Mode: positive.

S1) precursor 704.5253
strong (>30%): 57.069 [C4H9+]
medium (5-30%): 95.085 [C7H11+] 71.089 563.517 [C33H72O4P+] 137.097 [C9H13O+] 241.222
weak (<5%): 93.076
Interpretation: The ion is C38H75NO8P+. Likely class: Glycerophospholipids. This scan alone may not settle the call. (p = 0.96). Elutes at 29.6 min.

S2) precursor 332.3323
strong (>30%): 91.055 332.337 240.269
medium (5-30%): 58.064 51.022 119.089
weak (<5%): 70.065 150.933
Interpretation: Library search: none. Ranked ion formulas (unconfirmed): C23H42N+ (84% of fragment height). If C23H42N+: fragments: 240.269 C16H34N+, 91.055 C7H7+, 58.064 C3H8N+, 51.022 C4H3+. Elutes at 29.3 min.

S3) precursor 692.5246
strong (>30%): 151.145 71.086 [C5H11+] 109.099 95.086 [C7H11+] 57.069 [C4H9+] 123.117 [C9H15+] 67.055 [C5H7+]
medium (5-30%): 296.291 [C19H38NO+] 85.060 97.107 137.119 551.506 [C35H67O4+] 81.064 99.112
Interpretation: The ion is C37H75NO8P+. Likely class: Glycerophospholipids. (p = 0.95). Elutes at 29.5 min.

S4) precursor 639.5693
strong (>30%): 115.086 [C5H11N2O+] 70.065 [C4H8N+] 116.072 [C5H10NO2+]
medium (5-30%): 347.306 [C22H39N2O+] 366.297 [C22H40NO3+] 116.935
weak (<5%): 351.325 [C23H43O2+] 627.302
Interpretation: [M+H]+ of C38H74N2O5; a weak lead is 5-amino-2-(7-henicosanoyloxydodecanoylamino)pentanoic acid, CCCCCCCCCCCCCCCCCCCCC(=O)OC(CCCCC)CCCCCC(=O)NC(CCCN)C(=O)O or something close to it. Likely class: Carboxylic acids and derivatives. (p = 0.52). Elutes at 29.6 min.

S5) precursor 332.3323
strong (>30%): 332.329 [precursor] 91.051 240.269 [C16H34N+ (loss of C7H8)] 58.065 [C3H8N+]
weak (<5%): 240.829
Interpretation: [M]+ of C23H42N; a weak lead is Benzyl-dimethyl-tetradecylammonium, CCCCCCCCCCCCCC[N+](C)(C)Cc1ccccc1 or something close to it. Likely class: Benzene and substituted derivatives. (p = 0.70). Elutes at 29.7 min.
Possible structures for C23H42N [M]+ (probability): Benzyl-dimethyl-tetradecylammonium, CCCCCCCCCCCCCC[N+](C)(C)Cc1ccccc1, p=0.70 | something else, p=0.30

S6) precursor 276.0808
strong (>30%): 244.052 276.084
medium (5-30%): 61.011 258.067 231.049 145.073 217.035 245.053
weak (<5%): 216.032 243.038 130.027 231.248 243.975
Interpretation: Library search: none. Ranked ion formulas (unconfirmed): C13H14N3O2S+ (56% of fragment height). The first would be C13H13N3O2S as [M+H]+. If C13H14N3O2S+: fragments: 258.067 C13H12N3OS+, 244.052 C12H10N3OS+, 61.011 C2H5S+. Losses from the precursor: CH4O to 244.052. Elutes at 29.7 min.

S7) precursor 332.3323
strong (>30%): 91.053 [C7H7+] 332.330 [precursor] 240.268 [C16H34N+ (loss of C7H8)]
medium (5-30%): 58.065 [C3H8N+]
weak (<5%): 63.021 57.946
Interpretation: [M]+ of C23H42N; a weak lead is Benzyl-dimethyl-tetradecylammonium, CCCCCCCCCCCCCC[N+](C)(C)Cc1ccccc1 or something close to it. Likely class: Benzene and substituted derivatives. (p = 0.70). Elutes at 29.5 min.
Possible structures for C23H42N [M]+ (probability): Benzyl-dimethyl-tetradecylammonium, CCCCCCCCCCCCCC[N+](C)(C)Cc1ccccc1, p=0.70 | something else, p=0.30

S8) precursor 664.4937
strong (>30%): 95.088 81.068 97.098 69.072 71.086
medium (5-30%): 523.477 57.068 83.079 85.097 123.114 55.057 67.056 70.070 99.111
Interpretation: The ion is C35H71NO8P+. This scan alone may not settle the call. Some main peaks are unassigned, so the spectrum may be mixed. Elutes at 29.5 min.

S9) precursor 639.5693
strong (>30%): 115.087 [C5H11N2O+] 70.068 97.076 [C5H9N2+]
medium (5-30%): 116.068 158.083 384.303 347.316 [C20H43O4+] 352.284 [C21H38NO3+] 73.061
Interpretation: [M+H]+ of C38H74N2O5; a weak lead is 5-amino-2-(7-henicosanoyloxydodecanoylamino)pentanoic acid, CCCCCCCCCCCCCCCCCCCCC(=O)OC(CCCCC)CCCCCC(=O)NC(CCCN)C(=O)O or something close to it. Likely class: Carboxylic acids and derivatives. (p = 0.52). Elutes at 29.8 min.

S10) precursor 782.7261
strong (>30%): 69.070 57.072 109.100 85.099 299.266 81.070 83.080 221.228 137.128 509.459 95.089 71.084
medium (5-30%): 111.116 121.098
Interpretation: Best ion formula, uncertain: C48H96NO6+. Elutes at 29.1 min.

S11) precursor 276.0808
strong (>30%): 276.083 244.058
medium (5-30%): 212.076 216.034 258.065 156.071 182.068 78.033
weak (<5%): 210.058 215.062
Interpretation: The ion is C13H14N3O2S+. This scan alone may not settle the call. Elutes at 30.2 min.

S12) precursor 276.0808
strong (>30%): 276.079 [precursor] 244.052 [C12H10N3OS+ (loss of CH4O)] 258.075
medium (5-30%): 228.069 230.090 [C12H12N3O2+ (loss of CH2S)] 232.075
weak (<5%): 210.064
Interpretation: Likely Collismycin A, COc1cc(-c2ccccn2)nc(C=NO)c1SC (C13H13N3O2S, [M+H]+). (p = 0.84). Elutes at 29.9 min.
Possible structures for C13H13N3O2S [M+H]+ (probability): Collismycin A, COc1cc(-c2ccccn2)nc(C=NO)c1SC, p=0.84 | something else, p=0.16

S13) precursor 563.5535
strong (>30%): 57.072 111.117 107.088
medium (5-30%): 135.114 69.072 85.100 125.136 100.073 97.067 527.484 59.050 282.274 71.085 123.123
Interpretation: The ion is C36H71N2O2+. This scan alone may not settle the call. Some main peaks are unassigned, so the spectrum may be mixed. Elutes at 29.2 min.

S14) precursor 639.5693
strong (>30%): 115.086 [C5H11N2O+] 110.104 69.070 [C5H9+] 70.064 [C4H8N+]
medium (5-30%): 253.016 319.319 116.064 365.301
weak (<5%): 366.298
Interpretation: Best ion formula, uncertain: C38H75N2O5+. Likely class: Carboxylic acids and derivatives. (p = 0.52). Elutes at 29.8 min.
Possible structures for C38H74N2O5 [M+H]+ (probability): 5-amino-2-(7-tricosanoyloxydecanoylamino)pentanoic acid, CCCCCCCCCCCCCCCCCCCCCCC(=O)OC(CCC)CCCCCC(=O)NC(CCCN)C(=O)O, p=0.14 | 5-amino-2-(9-decanoyloxytricosanoylamino)pentanoic acid, CCCCCCCCCCCCCCC(CCCCCCCC(=O)NC(CCCN)C(=O)O)OC(=O)CCCCCCCCC, p=0.05 | 5-amino-2-(9-undecanoyloxydocosanoylamino)pentanoic acid, CCCCCCCCCCCCCC(CCCCCCCC(=O)NC(CCCN)C(=O)O)OC(=O)CCCCCCCCCC, p=0.04 | 5-amino-2-(9-dodecanoyloxyhenicosanoylamino)pentanoic acid, CCCCCCCCCCCCC(CCCCCCCC(=O)NC(CCCN)C(=O)O)OC(=O)CCCCCCCCCCC, p=0.04 | CCCCCCCCCCCCCC(=O)OC(CCCCCCCCCC)CCCCCCCC(=O)NC(CCCN)C(=O)O, p=0.03 | something else, p=0.70

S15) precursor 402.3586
strong (>30%): 283.265 [C18H35O2+]
medium (5-30%): 71.086 [C5H11+] 73.028 [C3H5O2+] 149.135
weak (<5%): 282.814
Interpretation: The ion is C23H48NO4+. This scan alone may not settle the call. (p = 0.91). Elutes at 30.1 min.

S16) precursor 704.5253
strong (>30%): 95.085 [C7H11+] 109.100 [C8H13+] 87.080 [C5H11O+]
medium (5-30%): 83.083 71.083 313.264 123.112 359.805 57.065 73.069 282.272 311.248 325.279 563.500 [C36H67O4+]
Interpretation: Likely the lipid PE 33:1 (C38H74NO8P, [M+H]+). (p = 0.79). Elutes at 29.4 min.

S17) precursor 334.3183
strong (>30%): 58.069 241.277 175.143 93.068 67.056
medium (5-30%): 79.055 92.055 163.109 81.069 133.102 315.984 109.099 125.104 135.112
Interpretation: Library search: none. Formula: undetermined. Low-mass fragments fit 79.055 C6H7+, 67.056 C5H7+. Elutes at 29.6 min.

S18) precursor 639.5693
strong (>30%): 70.066 [C4H8N+] 115.086 [C5H11N2O+] 116.071 [C5H10NO2+]
medium (5-30%): 135.118 [C10H15+] 83.084 [C6H11+] 108.085 347.323 [C19H43N2O3+] 380.330 310.307 [C20H40NO+] 400.385 219.210 [C16H27+] 141.059 351.288 352.297
Interpretation: [M+H]+ of C38H74N2O5; a weak lead is 5-amino-2-(7-henicosanoyloxydodecanoylamino)pentanoic acid, CCCCCCCCCCCCCCCCCCCCC(=O)OC(CCCCC)CCCCCC(=O)NC(CCCN)C(=O)O or something close to it. Likely class: Carboxylic acids and derivatives. (p = 0.52). Elutes at 29.1 min.

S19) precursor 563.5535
strong (>30%): 97.103 [C7H13+] 69.069 [C5H9+] 83.088 107.083 [C3H11N2O2+] 109.099 282.279 [C18H36NO+] 177.163 [C13H21+] 170.152 111.079 [C7H11O+]
medium (5-30%): 125.094 [C8H13O+] 111.111 135.112 [C5H15N2O2+] 167.175 114.089
Interpretation: The ion is C36H71N2O2+. This scan alone may not settle the call. (p = 0.91). Elutes at 29.1 min.

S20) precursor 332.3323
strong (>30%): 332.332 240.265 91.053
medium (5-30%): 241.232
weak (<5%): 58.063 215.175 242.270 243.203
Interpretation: The ion is C23H42N+. This scan alone may not settle the call. Elutes at 29.2 min.

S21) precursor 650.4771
strong (>30%): 57.072 [C4H9+] 132.105 69.066 85.101 [C6H13+] 95.082 509.466
medium (5-30%): 97.102 [C7H13+] 254.243 109.094 71.089 299.273 [C22H35+] 393.424 111.118 [C8H15+]
weak (<5%): 191.175
Interpretation: Best ion formula, uncertain: C34H69NO8P+. Likely class: Glycerophospholipids. (p = 0.64). Elutes at 29.2 min.

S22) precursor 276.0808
strong (>30%): 276.083 244.052 [C12H10N3OS+ (loss of CH4O)]
medium (5-30%): 197.072 195.071 212.074
weak (<5%): 226.040 [C12H8N3S+ (loss of CH6O2)] 182.072 [C11H8N3+ (loss of C2H6O2S)] 171.056 [C10H7N2O+] 244.302 229.030 231.047 211.057 188.033 216.037
Interpretation: Likely Collismycin A, COc1cc(-c2ccccn2)nc(C=NO)c1SC (C13H13N3O2S, [M+H]+). (p = 0.82). Elutes at 29.7 min.
Possible structures for C13H13N3O2S [M+H]+ (probability): Collismycin A, COc1cc(-c2ccccn2)nc(C=NO)c1SC, p=0.82 | something else, p=0.18

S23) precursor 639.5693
strong (>30%): 70.066 [C4H8N+] 116.071 [C5H10NO2+] 115.085 [C5H11N2O+] 263.216
medium (5-30%): 98.064 133.090 365.320 149.121 306.284 87.092 [C4H11N2+] 380.289 384.305
Interpretation: C38H75N2O5+; most likely C38H74N2O5 as [M+H]+. No structure assigned. (p = 0.71). Elutes at 29.6 min.
Possible structures for C38H74N2O5 [M+H]+ (probability): CCCCCCCCCCCCCCCC(=O)OC(CCCCCCCCCCCCCC)CC(=O)NC(CCCN)C(=O)O, p=0.14 | 5-amino-2-(9-decanoyloxytricosanoylamino)pentanoic acid, CCCCCCCCCCCCCCC(CCCCCCCC(=O)NC(CCCN)C(=O)O)OC(=O)CCCCCCCCC, p=0.07 | 5-amino-2-(7-tricosanoyloxydecanoylamino)pentanoic acid, CCCCCCCCCCCCCCCCCCCCCCC(=O)OC(CCC)CCCCCC(=O)NC(CCCN)C(=O)O, p=0.07 | 5-amino-2-(9-undecanoyloxydocosanoylamino)pentanoic acid, CCCCCCCCCCCCCC(CCCCCCCC(=O)NC(CCCN)C(=O)O)OC(=O)CCCCCCCCCC, p=0.05 | 5-amino-2-(9-tridecanoyloxyicosanoylamino)pentanoic acid, CCCCCCCCCCCCC(=O)OC(CCCCCCCCCCC)CCCCCCCC(=O)NC(CCCN)C(=O)O, p=0.05 | something else, p=0.62

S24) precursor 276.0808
strong (>30%): 276.078 [precursor] 244.055 [C12H10N3OS+ (loss of CH4O)]
medium (5-30%): 210.067 243.039 258.062 185.067 124.029 241.041 [C13H9N2OS+ (loss of H2O + NH3)] 187.023 211.071 155.062 [C7H11N2S+] 258.964 189.042 231.056 [C12H11N2OS+ (loss of CH3NO)]
Interpretation: Tentatively Collismycin A, COc1cc(-c2ccccn2)nc(C=NO)c1SC (C13H13N3O2S, [M+H]+). (p = 0.66). Elutes at 29.1 min.
Possible structures for C13H13N3O2S [M+H]+ (probability): Collismycin A, COc1cc(-c2ccccn2)nc(C=NO)c1SC, p=0.66 | something else, p=0.34

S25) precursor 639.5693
strong (>30%): 70.065 [C4H8N+] 115.084 97.100 [C7H13+]
medium (5-30%): 283.272 [C17H35N2O+] 55.058 366.291 365.304 116.070 [C5H10NO2+] 351.299 [C21H39N2O2+] 607.167
weak (<5%): 369.016 347.303 [C22H39N2O+] 292.022 366.804
Interpretation: [M+H]+ of C38H74N2O5; a weak lead is 5-amino-2-(7-henicosanoyloxydodecanoylamino)pentanoic acid, CCCCCCCCCCCCCCCCCCCCC(=O)OC(CCCCC)CCCCCC(=O)NC(CCCN)C(=O)O or something close to it. Likely class: Carboxylic acids and derivatives. (p = 0.51). Elutes at 29.4 min.

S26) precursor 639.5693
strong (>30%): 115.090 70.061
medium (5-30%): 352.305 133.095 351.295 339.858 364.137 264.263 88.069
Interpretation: The ion is C38H75N2O5+. This scan alone may not settle the call. Some main peaks are unassigned, so the spectrum may be mixed. Elutes at 30.0 min.

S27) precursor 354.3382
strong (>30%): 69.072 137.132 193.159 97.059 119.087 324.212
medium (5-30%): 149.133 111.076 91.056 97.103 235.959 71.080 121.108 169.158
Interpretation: The ion is C22H44NO2+. This scan alone may not settle the call. Some main peaks are unassigned, so the spectrum may be mixed. Elutes at 29.1 min.

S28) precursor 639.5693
strong (>30%): 115.088 [C5H11N2O+] 83.084 [C6H11+] 85.100 [C6H13+]
medium (5-30%): 70.062 347.299 71.098 361.326 452.492 311.299 97.093 375.316 305.319 [C22H41+] 269.300 116.070 [C5H10NO2+]
Interpretation: Best ion formula, uncertain: C38H75N2O5+. (p = 0.73). Elutes at 29.4 min.
Possible structures for C38H74N2O5 [M+H]+ (probability): 5-amino-2-(9-undecanoyloxydocosanoylamino)pentanoic acid, CCCCCCCCCCCCCC(CCCCCCCC(=O)NC(CCCN)C(=O)O)OC(=O)CCCCCCCCCC, p=0.14 | 5-amino-2-(9-decanoyloxytricosanoylamino)pentanoic acid, CCCCCCCCCCCCCCC(CCCCCCCC(=O)NC(CCCN)C(=O)O)OC(=O)CCCCCCCCC, p=0.09 | 5-amino-2-(7-tricosanoyloxydecanoylamino)pentanoic acid, CCCCCCCCCCCCCCCCCCCCCCC(=O)OC(CCC)CCCCCC(=O)NC(CCCN)C(=O)O, p=0.08 | CCCCCCCCCCCCCCC(=O)OC(CCCCCCCCC)CCCCCCCC(=O)NC(CCCN)C(=O)O, p=0.07 | 5-amino-2-(9-dodecanoyloxyhenicosanoylamino)pentanoic acid, CCCCCCCCCCCCC(CCCCCCCC(=O)NC(CCCN)C(=O)O)OC(=O)CCCCCCCCCCC, p=0.05 | something else, p=0.57

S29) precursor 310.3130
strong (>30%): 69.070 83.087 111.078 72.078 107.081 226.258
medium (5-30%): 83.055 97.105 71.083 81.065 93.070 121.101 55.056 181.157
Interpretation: Best ion formula, uncertain: C20H40NO+. Some main peaks are unassigned, so the spectrum may be mixed. Elutes at 30.1 min.

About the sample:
Organism or sample type: Nocardia sp.
MS platform: 6530A Q-TOF LC/MS
Run details: strain: CC227C; latitude and longitude as deposited: 26.59 N, 102.03 W
Data set: Mexican Actinobacterial Isolates
MassIVE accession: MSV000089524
